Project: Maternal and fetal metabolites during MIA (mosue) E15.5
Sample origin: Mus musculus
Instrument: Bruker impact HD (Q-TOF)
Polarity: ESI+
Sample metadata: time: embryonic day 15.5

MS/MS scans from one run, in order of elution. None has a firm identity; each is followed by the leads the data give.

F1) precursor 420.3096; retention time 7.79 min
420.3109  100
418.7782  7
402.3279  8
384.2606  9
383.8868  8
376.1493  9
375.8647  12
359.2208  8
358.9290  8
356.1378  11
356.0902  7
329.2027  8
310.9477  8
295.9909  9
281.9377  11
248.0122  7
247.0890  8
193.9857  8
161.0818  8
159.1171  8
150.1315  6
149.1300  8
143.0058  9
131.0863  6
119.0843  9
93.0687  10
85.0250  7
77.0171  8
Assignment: Tentative composition C25H42NO4+. A better scan would help confirm this.

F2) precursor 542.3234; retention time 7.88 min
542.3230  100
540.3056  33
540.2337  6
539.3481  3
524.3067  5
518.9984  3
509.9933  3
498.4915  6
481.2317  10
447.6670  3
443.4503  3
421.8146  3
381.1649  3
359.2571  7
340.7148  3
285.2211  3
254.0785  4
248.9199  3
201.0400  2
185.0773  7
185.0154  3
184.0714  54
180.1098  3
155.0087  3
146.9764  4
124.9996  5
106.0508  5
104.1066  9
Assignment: Ion C28H49NO7P+, likely [M+H]+ of C28H48NO7P; structure open. Likely class: Glycerophospholipids. (p = 0.73).
Fragment ions: 542.3230 = C28H49NO7P+ (precursor); 524.3067 = C28H47NO6P+ (loss of H2O); 359.2571 = C23H35O3+ (loss of C5H14NO4P); 285.2211 = C20H29O+; 184.0714 = C5H15NO4P+; 155.0087 = C3H8O5P+; 124.9996 = C2H6O4P+; 104.1066 = C5H14NO+

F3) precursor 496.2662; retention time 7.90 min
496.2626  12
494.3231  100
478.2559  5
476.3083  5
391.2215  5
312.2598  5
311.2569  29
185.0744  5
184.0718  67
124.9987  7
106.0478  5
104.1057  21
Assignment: Ion formula C22H43NO9P+; adduct and structure open. Likely class: Glycerophospholipids. (p = 0.99).
Fragment ions: 496.2626 = C22H43NO9P+ (precursor); 478.2559 = C22H41NO8P+ (loss of H2O); 391.2215 = C19H36O6P+ (loss of C3H7NO3); 311.2569 = C19H35O3+ (loss of C3H8NO6P); 184.0718 = C5H15NO4P+; 124.9987 = C2H6O4P+; 106.0478 = C3H8NO3+; 104.1057 = C5H14NO+

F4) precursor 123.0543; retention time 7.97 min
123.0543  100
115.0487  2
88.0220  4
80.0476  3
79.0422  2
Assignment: Tentative composition C6H7N2O+.

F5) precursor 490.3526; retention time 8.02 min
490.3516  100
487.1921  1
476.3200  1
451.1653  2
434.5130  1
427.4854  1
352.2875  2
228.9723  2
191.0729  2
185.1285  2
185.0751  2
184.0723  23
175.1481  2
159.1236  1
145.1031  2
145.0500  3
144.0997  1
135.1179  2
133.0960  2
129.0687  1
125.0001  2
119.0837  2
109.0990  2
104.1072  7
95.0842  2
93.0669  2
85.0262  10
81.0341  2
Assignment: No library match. No confident formula. By mass alone: 129.0687 C10H9+, 104.1072 C5H14NO+, 81.0341 C5H5O+. Possible markers: 104.1072 (choline).

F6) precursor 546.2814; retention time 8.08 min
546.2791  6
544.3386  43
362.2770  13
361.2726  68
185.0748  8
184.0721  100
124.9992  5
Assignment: Probably LPS 20:4, C26H44NO9P, as [M+H]+. (p = 0.87).
Fragment ions: 546.2791 = C26H45NO9P+ (precursor); 361.2726 = C23H37O3+ (loss of C3H8NO6P); 184.0721 = C5H15NO4P+; 124.9992 = C2H6O4P+

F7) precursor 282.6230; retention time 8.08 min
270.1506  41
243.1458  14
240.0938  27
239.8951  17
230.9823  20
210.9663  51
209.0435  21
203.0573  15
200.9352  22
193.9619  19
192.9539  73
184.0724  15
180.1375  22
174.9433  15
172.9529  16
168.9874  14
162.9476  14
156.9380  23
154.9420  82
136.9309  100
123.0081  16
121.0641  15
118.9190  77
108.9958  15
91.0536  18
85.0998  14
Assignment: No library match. No confident formula.

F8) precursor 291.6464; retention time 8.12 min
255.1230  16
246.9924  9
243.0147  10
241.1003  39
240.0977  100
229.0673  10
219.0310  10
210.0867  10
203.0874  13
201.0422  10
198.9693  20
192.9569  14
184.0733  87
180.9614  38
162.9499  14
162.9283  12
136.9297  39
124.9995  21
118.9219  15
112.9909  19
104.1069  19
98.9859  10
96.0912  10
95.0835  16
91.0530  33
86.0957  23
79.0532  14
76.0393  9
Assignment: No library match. No confident formula. By mass alone: 86.0957 C5H12N+, 76.0393 C2H6NO2+.

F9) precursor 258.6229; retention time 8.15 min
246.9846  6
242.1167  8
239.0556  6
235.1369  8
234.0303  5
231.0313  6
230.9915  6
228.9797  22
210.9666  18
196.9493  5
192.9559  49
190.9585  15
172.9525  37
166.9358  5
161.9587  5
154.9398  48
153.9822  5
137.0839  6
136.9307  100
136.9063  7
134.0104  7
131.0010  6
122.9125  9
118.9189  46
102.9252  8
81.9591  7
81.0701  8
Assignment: Reads as inorganic or metal-containing ion. (p = 0.80)

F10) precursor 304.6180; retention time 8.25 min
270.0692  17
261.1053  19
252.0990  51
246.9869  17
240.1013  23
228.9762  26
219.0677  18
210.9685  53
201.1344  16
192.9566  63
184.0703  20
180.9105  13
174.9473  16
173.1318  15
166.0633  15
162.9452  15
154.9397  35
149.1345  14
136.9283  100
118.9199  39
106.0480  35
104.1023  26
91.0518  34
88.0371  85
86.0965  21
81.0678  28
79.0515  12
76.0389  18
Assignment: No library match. No confident formula. By mass alone: 86.0965 C5H12N+, 76.0389 C2H6NO2+. Possible markers: 86.0965 (leucine or isoleucine immonium).

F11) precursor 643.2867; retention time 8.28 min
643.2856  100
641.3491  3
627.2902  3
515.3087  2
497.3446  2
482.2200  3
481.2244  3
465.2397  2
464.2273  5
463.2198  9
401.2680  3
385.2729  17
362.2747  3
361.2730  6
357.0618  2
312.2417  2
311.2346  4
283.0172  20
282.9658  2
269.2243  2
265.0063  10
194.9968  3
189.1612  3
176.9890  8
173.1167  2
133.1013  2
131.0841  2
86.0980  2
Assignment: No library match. No confident formula. Neutral losses: C6H12O6 to 463.2198. By mass alone: 133.1013 C10H13+.

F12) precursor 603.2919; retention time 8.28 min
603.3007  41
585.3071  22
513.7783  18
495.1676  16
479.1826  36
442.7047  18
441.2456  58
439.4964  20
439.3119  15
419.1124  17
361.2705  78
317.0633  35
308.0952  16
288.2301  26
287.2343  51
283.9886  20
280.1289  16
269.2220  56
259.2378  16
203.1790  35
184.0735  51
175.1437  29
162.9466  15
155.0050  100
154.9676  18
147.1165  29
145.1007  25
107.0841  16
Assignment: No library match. No confident formula. By mass alone: 147.1165 C11H15+, 145.1007 C11H13+.

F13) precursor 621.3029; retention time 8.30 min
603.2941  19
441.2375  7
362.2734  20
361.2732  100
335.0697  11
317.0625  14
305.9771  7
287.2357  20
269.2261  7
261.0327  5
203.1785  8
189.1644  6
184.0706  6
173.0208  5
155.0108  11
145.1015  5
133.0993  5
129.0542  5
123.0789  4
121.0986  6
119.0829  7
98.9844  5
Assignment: Probably LPI 20:4, C29H49O12P, as [M+H]+. (p = 0.86).
Fragment ions: 441.2375 = C23H38O6P+ (loss of C6H12O6); 361.2732 = C23H37O3+; 287.2357 = C20H31O+; 269.2261 = C20H29+; 203.1785 = C15H23+; 133.0993 = C10H13+; 129.0542 = C6H9O3+; 123.0789 = C8H11O+; 98.9844 = H4O4P+

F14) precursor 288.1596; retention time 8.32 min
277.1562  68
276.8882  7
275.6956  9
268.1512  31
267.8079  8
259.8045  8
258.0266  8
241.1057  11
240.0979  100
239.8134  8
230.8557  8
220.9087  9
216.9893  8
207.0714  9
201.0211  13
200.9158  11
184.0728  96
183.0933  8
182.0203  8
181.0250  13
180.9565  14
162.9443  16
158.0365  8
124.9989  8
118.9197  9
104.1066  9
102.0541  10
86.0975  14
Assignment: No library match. No confident formula. Neutral losses: HF to 268.1512. By mass alone: 104.1066 C5H14NO+, 102.0541 C4H8NO2+.

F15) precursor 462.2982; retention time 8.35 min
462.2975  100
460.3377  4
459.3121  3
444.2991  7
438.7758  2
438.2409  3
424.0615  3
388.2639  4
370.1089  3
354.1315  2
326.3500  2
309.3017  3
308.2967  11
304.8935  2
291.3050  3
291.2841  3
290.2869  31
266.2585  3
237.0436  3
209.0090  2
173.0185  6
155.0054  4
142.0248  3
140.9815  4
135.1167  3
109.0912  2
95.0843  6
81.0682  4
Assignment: Tentative composition C23H45NO6P+.
